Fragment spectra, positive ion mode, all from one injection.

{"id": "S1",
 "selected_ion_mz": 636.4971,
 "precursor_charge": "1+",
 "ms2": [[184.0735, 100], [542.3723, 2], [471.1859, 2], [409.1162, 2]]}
Ion C34H71NO7P+, likely [M+H]+ of C34H70NO7P; structure open. Likely class: Glycerophospholipids.
Peaks: m/z 184.0735 C5H15NO4P+

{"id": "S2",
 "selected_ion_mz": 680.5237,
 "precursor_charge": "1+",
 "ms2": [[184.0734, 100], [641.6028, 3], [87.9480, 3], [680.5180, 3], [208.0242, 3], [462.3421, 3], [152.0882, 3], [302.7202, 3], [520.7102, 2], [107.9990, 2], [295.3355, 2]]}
Best ion formula, uncertain: C36H75NO8P+. Likely class: Glycerophospholipids.
Peaks: m/z 184.0734 C5H15NO4P+ | m/z 680.5180 C36H75NO8P+ precursor

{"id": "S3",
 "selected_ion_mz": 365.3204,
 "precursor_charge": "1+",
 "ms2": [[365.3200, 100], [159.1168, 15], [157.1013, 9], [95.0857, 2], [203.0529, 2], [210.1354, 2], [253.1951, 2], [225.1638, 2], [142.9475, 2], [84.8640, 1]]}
Candidate ion formulas, none certain: C27H41+ (68% of fragment height). Under C27H41+: assigned ions: 253.1951 C19H25+, 225.1638 C17H21+, 159.1168 C12H15+, 157.1013 C12H13+, 95.0857 C7H11+. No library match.

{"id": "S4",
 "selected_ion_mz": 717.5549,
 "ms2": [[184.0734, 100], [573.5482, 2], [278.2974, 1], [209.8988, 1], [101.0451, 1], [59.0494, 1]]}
Ion C39H78N2O7P+, likely [M+H]+ of C39H77N2O7P; structure open.
Peaks: m/z 184.0734 C5H15NO4P+

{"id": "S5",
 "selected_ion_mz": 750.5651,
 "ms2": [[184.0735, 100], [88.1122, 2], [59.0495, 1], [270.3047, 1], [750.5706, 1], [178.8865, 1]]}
Best ion formula, uncertain: C40H81NO9P+. Likely class: Glycerophospholipids.
Peaks: m/z 184.0735 C5H15NO4P+ | m/z 750.5706 C40H81NO9P+ precursor

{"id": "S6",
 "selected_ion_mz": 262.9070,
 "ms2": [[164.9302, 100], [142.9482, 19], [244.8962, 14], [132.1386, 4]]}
Likely inorganic or metal-containing ion.

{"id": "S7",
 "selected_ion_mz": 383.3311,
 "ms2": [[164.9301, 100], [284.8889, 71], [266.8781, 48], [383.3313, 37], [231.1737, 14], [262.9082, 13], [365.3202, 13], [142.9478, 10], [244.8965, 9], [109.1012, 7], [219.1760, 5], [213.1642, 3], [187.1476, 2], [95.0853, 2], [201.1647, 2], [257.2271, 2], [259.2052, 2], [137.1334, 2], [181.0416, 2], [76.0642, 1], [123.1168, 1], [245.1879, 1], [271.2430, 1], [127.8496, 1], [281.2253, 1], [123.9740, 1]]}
Mass differences fit H2O to 365.3202. By mass alone: 109.1012 C8H13+. Formula: undetermined. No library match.

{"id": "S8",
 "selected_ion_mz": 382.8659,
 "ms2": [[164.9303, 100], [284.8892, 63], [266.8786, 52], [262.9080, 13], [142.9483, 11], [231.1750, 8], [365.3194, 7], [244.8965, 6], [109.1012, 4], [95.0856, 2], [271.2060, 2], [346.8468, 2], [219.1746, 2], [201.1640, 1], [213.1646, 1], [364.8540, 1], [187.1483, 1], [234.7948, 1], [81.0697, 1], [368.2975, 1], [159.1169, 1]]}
Likely inorganic or metal-containing ion.

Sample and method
Source: Homo sapiens
Acquired on: Thermo Q Exactive Orbitrap
Study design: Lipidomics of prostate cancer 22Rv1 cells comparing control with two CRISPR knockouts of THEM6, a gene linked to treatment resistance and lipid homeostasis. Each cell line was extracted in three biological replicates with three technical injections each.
Preparation in this study: Monophasic extraction from cell plates with butanol-methanol 1:1; reversed-phase Acquity CSH C18 (100 x 2.1 mm, 1.7 um) LC, Thermo Q Exactive Orbitrap, positive mode.
Genotype: wild type control
Extract: butanol-methanol 1:1
Strain: 22Rv1
Material: prostate cancer cells
Dataset: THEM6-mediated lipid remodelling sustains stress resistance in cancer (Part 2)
